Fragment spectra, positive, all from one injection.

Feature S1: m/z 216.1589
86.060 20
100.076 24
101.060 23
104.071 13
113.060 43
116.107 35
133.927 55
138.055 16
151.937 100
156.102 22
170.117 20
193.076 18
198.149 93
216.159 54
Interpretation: Precursor loses H2O to 198.149, C2H6O to 170.117. Fragments: 198.149 C11H20NO2+, 116.107 C6H14NO+, 113.060 C6H9O2+. Ion C11H22NO3+, likely [M+H]+ of C11H21NO3; structure open. It comes off at 2.9 min.

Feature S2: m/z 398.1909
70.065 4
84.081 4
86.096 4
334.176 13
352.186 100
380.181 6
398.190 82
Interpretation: Precursor loses CH2O2 to 352.186, CH2O2 + H2O to 334.176. Peaks explained: 380.181 C18H26N3O6+, 352.186 C17H26N3O5+, 334.176 C17H24N3O4+, 84.081 C5H10N+. Tentative composition C18H28N3O7+. It comes off at 2.9 min.

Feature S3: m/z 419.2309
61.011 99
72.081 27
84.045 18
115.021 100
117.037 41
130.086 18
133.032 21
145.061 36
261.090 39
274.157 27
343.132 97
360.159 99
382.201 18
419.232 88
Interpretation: Precursor loses C3H9N to 360.159. Small ions: 145.061 C5H9N2O3+, 130.086 C6H12NO2+, 84.045 C4H6NO+, 72.081 C4H10N+. Often a marker: 84.045 (glutamate or glutamine fragment); isomers are possible. Tentative formulas, best first: C18H35N4O5S+ (score 0.17, explains 88%). It comes off at 3.0 min.

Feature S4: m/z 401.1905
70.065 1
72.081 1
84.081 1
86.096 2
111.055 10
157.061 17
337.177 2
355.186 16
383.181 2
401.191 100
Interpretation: Precursor loses H2O to 383.181, CH2O2 to 355.186, CH2O2 + H2O to 337.177. Peaks explained: 355.186 C17H27N2O6+, 157.061 C6H9N2O3+, 111.055 C5H7N2O+. Tentative composition C18H29N2O8+. It comes off at 3.0 min.

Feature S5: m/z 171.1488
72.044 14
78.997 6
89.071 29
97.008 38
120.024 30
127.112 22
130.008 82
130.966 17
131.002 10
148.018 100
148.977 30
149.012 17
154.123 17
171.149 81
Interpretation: Precursor loses NH3 to 154.123. Main product ions: 154.123 C9H16NO+, 127.112 C8H15O+, 89.071 C3H9N2O+, 72.044 C3H6NO+. Ion C9H19N2O+, likely [M+H]+ of C9H18N2O; structure open. Much of the strong signal is not assigned to this ion. It comes off at 3.2 min.

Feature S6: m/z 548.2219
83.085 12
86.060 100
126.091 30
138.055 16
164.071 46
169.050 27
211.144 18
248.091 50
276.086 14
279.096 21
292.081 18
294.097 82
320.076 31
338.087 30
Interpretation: Small ions: 138.055 C7H8NO2+, 126.091 C7H12NO+, 86.060 C4H8NO+, 83.085 C6H11+. Tentative formulas, best first: C26H34N3O10+ (score 0.12, explains 95%). It comes off at 3.3 min.

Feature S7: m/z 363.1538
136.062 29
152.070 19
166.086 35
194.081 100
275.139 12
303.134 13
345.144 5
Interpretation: Precursor loses C2H4O2 to 303.134. Main product ions: 345.144 C18H21N2O5+, 303.134 C16H19N2O4+, 275.139 C15H19N2O3+, 194.081 C10H12NO3+, 166.086 C9H12NO2+, 152.070 C8H10NO2+. Tentative composition C18H23N2O6+. It comes off at 3.4 min.

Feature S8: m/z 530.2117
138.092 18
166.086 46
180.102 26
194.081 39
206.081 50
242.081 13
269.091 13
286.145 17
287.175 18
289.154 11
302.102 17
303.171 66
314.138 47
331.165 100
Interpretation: Small ions: 138.092 C8H12NO+. Tentative formulas, best first: C26H32N3O9+ (score 0.17, explains 96%). It comes off at 3.5 min.

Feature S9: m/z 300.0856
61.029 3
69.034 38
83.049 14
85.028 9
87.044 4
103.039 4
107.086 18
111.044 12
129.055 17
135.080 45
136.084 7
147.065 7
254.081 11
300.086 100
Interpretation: Precursor loses CH2O2 to 254.081. Tentative composition C16H14NO5+. It comes off at 3.8 min.

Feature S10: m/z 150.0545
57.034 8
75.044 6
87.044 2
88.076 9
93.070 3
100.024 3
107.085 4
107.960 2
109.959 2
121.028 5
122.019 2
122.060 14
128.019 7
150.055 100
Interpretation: Precursor loses CO to 122.060. Tentative composition C8H8NO2+. It comes off at 3.9 min.

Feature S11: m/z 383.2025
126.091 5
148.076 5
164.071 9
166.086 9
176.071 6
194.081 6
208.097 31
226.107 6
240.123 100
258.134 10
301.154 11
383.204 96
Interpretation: Small ions: 166.086 C9H12NO2+, 126.091 C7H12NO+. It comes off at 3.9 min.

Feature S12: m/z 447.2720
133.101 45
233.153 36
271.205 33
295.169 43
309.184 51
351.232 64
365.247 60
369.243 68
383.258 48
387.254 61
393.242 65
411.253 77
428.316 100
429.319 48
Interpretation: Precursor loses 2 H2O to 411.253, 3 H2O to 393.242, CH2O2 + H2O to 383.258. Main product ions: 411.253 C26H35O4+, 393.242 C26H33O3+, 369.243 C24H33O3+. The ion is C26H39O6+. It comes off at 4.3 min.

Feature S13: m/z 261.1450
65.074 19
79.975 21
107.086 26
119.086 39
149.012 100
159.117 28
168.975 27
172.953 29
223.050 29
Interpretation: Small ions: 119.086 C9H11+, 107.086 C8H11+. It comes off at 4.6 min.

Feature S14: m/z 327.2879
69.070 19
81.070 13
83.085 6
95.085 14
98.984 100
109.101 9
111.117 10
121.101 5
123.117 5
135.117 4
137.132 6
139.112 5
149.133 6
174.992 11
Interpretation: Fragments: 149.133 C11H17+, 111.117 C8H15+, 109.101 C8H13+, 95.085 C7H11+, 81.070 C6H9+, 69.070 C5H9+. Ion C20H39O3+, likely [M+H]+ of C20H38O3; structure open. Much of the strong signal is not assigned to this ion. It comes off at 6.0 min.

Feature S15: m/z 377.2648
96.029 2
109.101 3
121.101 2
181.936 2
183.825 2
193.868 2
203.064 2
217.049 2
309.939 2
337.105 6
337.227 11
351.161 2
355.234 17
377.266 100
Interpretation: Tentative composition C21H38NaO4+. This ion alone may not settle the call. It comes off at 6.6 min.

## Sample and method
Source: Gorilla gorilla
MS platform: Q Exactive
Study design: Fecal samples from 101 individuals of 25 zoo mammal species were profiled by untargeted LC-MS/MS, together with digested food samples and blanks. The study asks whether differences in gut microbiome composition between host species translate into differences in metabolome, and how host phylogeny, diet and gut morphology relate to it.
Material: feces
Method: LC-MS/MS, Q Exactive, DDA
Extract: 50% methanol
Dataset: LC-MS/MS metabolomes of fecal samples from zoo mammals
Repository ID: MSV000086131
